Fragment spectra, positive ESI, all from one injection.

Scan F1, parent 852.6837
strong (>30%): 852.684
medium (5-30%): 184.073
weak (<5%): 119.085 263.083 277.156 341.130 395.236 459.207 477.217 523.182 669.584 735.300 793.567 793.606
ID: Likely the lipid PC O-42:4 (C50H94NO7P, [M+H]+). This scan alone may not settle the call. (p = 0.75). It comes off at 7.8 min.
Assigned peaks: m/z 119.085 C9H11+ | m/z 184.073 C5H15NO4P+ | m/z 263.083 C14H16O3P+ | m/z 793.606 C47H86O7P+ loss of C3H9N | m/z 852.684 C50H95NO7P+ precursor

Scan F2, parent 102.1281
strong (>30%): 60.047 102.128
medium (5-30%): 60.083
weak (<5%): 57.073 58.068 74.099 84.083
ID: Tentative composition C6H16N+. It comes off at 7.8 min.

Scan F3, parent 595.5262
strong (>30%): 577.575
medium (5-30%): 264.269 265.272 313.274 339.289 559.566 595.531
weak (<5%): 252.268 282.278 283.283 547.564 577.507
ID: Tentative composition C37H71O5+. Some main peaks are unassigned, so the spectrum may be mixed. It comes off at 7.9 min.

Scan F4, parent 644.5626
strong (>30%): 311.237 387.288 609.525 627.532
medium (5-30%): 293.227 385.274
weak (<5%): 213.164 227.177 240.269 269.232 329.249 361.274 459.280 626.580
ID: Tentative composition C41H74NO4+. It comes off at 7.9 min.
Assigned peaks: m/z 240.269 C16H34N+ | m/z 293.227 C22H29+ | m/z 311.237 C22H31O+ | m/z 329.249 C22H33O2+ | m/z 361.274 C23H37O3+ | m/z 387.288 C25H39O3+ | m/z 609.525 C41H69O3+ loss of H2O + NH3 | m/z 627.532 C41H71O4+ loss of NH3

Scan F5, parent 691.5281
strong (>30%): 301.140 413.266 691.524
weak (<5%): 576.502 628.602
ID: Tentative composition C43H72NaO5+. It comes off at 8.0 min.
Assigned peaks: m/z 301.140 C16H22NaO4+ | m/z 691.524 C43H72NaO5+ precursor

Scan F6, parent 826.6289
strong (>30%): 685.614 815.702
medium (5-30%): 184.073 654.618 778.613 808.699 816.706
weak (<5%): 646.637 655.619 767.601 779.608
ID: Tentative composition C47H89NO8P+. Likely class: Glycerophospholipids. (p = 0.79). It comes off at 8.0 min.
Assigned peaks: m/z 184.073 C5H15NO4P+ | m/z 654.618 C44H80NO2+ loss of C3H9O6P | m/z 685.614 C45H81O4+ loss of C2H8NO4P

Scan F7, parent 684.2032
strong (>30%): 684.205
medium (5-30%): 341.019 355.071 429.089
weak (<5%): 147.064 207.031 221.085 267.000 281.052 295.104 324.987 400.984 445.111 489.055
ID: Likely siloxane background ion. (p = 0.95). It comes off at 8.1 min.

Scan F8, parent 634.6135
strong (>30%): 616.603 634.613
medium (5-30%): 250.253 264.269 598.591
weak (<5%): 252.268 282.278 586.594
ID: A weak lead: Cer 41:2;O2, C41H79NO3, [M+H]+. (p = 0.69). It comes off at 8.2 min.
Assigned peaks: m/z 250.253 C17H32N+ | m/z 264.269 C18H34N+ | m/z 282.278 C18H36NO+ | m/z 598.591 C41H76NO+ loss of 2 H2O | m/z 616.603 C41H78NO2+ loss of H2O | m/z 634.613 C41H80NO3+ precursor

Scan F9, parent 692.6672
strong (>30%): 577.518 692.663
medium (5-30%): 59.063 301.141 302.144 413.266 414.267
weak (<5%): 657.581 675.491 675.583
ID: Tentative composition C43H86N3O3+. This ion alone may not settle the call. It comes off at 8.3 min.

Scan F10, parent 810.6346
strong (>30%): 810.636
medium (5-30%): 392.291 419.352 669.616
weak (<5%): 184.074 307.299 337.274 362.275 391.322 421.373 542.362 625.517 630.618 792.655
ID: A weak lead: PE O-42:4, C47H88NO7P, [M+H]+. (p = 0.60). It comes off at 8.3 min.
Assigned peaks: m/z 184.074 C5H15NO4P+ | m/z 392.291 C20H43NO4P+ | m/z 419.352 C27H47O3+ | m/z 542.362 C29H53NO6P+ | m/z 625.517 C34H74O7P+ loss of C13H15N | m/z 669.616 C45H81O3+ loss of C2H8NO4P | m/z 810.636 C47H89NO7P+ precursor

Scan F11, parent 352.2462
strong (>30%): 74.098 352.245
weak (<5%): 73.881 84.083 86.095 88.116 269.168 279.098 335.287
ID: The ion is C20H34NO4+. This scan alone may not settle the call. It comes off at 8.3 min.

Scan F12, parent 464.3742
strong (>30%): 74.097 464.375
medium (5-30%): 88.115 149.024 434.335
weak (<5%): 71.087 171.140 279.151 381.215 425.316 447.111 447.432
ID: Tentative composition C28H50NO4+. This scan alone may not settle the call. (p = 0.75). It comes off at 8.3 min.
Assigned peaks: m/z 74.097 C4H12N+ | m/z 149.024 C8H5O3+ | m/z 464.375 C28H50NO4+ precursor

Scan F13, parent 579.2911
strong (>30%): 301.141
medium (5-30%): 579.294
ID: Tentative composition C32H44NaO8+. This scan alone may not settle the call. (p = 0.80). It comes off at 8.3 min.

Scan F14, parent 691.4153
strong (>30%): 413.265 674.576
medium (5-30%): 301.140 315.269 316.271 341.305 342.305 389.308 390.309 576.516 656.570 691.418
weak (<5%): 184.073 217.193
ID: Tentative composition C40H60NaO8+. (p = 0.75). It comes off at 8.3 min.
Assigned peaks: m/z 301.140 C16H22NaO4+ | m/z 315.269 C22H35O+ | m/z 341.305 C21H41O3+ | m/z 691.418 C40H60NaO8+ precursor

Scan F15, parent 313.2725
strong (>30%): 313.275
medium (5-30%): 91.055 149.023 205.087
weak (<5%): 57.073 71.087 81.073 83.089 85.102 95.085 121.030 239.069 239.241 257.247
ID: The ion is C19H37O3+. May be an in-source fragment. It comes off at 8.4 min.

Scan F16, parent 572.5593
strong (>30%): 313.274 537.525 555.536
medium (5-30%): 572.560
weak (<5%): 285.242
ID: Tentative composition C35H74NO4+. It comes off at 8.4 min.
Assigned peaks: m/z 313.274 C19H37O3+ | m/z 537.525 C35H69O3+ loss of H2O + NH3 | m/z 555.536 C35H71O4+ loss of NH3 | m/z 572.560 C35H74NO4+ precursor

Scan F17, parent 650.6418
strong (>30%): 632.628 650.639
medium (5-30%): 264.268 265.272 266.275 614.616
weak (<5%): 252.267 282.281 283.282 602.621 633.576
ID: The ion is C42H84NO3+. This scan alone may not settle the call. It comes off at 8.4 min.

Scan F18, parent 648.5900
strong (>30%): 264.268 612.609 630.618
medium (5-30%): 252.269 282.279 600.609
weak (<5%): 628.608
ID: Tentative composition C41H78NO4+. This scan alone may not settle the call. Some main peaks are unassigned, so the spectrum may be mixed. It comes off at 8.4 min.

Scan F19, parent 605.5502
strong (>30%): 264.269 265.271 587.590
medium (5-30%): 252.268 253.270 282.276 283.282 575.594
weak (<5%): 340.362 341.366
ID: Tentative composition C39H73O4+. This ion alone may not settle the call. It comes off at 8.4 min.

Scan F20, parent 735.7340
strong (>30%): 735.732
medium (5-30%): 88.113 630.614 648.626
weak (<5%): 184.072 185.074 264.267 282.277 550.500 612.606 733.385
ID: Low-mass fragments fit 88.113 C5H14N+. Formula candidates: C47H95N2O3+ 0.22. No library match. It comes off at 8.5 min.

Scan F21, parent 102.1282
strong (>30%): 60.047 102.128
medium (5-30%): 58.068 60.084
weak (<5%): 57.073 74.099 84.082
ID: Tentative composition C6H16N+. It comes off at 8.5 min.

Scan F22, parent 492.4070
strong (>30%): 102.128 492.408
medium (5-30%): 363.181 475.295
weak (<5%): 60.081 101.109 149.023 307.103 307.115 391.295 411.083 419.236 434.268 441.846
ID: Low-mass fragments fit 102.128 C6H16N+. Formula candidates: C30H54NO4+ 0.08. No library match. It comes off at 8.5 min.

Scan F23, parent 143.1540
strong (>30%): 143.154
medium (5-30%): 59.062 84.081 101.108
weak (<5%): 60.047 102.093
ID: C8H19N2+; most likely C8H18N2 as [M+H]+. No structure assigned. (p = 0.87). It comes off at 8.6 min.
Ranked candidates for C8H18N2 [M+H]+: N,N'-di(propan-2-yl)ethene-1,2-diamine, CC(C)NC=CNC(C)C: 0.06 | N,N'-di(propan-2-yl)ethanimidamide, CC(=NC(C)C)NC(C)C: 0.06 | none of these: 0.88
Assigned peaks: m/z 84.081 C5H10N+ loss of C3H9N | m/z 101.108 C5H13N2+ loss of C3H6 | m/z 143.154 C8H19N2+ precursor

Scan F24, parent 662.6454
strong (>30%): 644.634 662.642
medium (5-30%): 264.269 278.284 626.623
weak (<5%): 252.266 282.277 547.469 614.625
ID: A weak lead: Cer 43:2;O2, C43H83NO3, [M+H]+. (p = 0.57). It comes off at 8.7 min.
Assigned peaks: m/z 264.269 C18H34N+ | m/z 278.284 C19H36N+ | m/z 282.277 C18H36NO+ | m/z 626.623 C43H80NO+ loss of 2 H2O | m/z 644.634 C43H82NO2+ loss of H2O | m/z 662.642 C43H84NO3+ precursor

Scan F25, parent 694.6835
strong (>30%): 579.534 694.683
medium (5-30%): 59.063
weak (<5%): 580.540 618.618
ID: Likely inorganic or metal-containing ion. (p = 0.80). It comes off at 8.7 min.

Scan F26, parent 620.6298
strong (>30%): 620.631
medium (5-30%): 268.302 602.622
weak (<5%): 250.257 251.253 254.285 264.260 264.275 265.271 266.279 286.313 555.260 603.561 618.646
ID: Tentative composition C41H82NO2+. This scan alone may not settle the call. (p = 0.84). It comes off at 8.7 min.
Ranked candidates for C41H81NO2 [M+H]+: CCCCCCCCCCCCCC=CC(O)C(C)NC(=O)CCCCCCCCCCCCCCCCCCCCCC (in silico): 0.15 | none of these: 0.85
Assigned peaks: m/z 254.285 C17H36N+ | m/z 602.622 C41H80NO+ loss of H2O | m/z 620.631 C41H82NO2+ precursor

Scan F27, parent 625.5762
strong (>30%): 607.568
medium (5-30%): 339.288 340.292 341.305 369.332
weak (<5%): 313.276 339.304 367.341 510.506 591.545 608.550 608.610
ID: Tentative composition C39H77O5+. It comes off at 8.8 min.
Assigned peaks: m/z 339.288 C21H39O3+ | m/z 341.305 C21H41O3+ | m/z 607.568 C39H75O4+ loss of H2O

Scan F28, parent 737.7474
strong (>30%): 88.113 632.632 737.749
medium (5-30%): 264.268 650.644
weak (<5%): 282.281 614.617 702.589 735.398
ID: Low-mass fragments fit 88.113 C5H14N+. Formula candidates: C47H97N2O3+ 0.41. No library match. It comes off at 8.8 min.

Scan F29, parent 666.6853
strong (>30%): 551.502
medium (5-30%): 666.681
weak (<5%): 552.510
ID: Likely inorganic or metal-containing ion. This scan alone may not settle the call. (p = 0.73). It comes off at 8.9 min.

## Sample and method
Source: Mus musculus
This injection: genotype: wild type; treatment: BSA (control); method: QTOF positive mode; material: macrophages
Project: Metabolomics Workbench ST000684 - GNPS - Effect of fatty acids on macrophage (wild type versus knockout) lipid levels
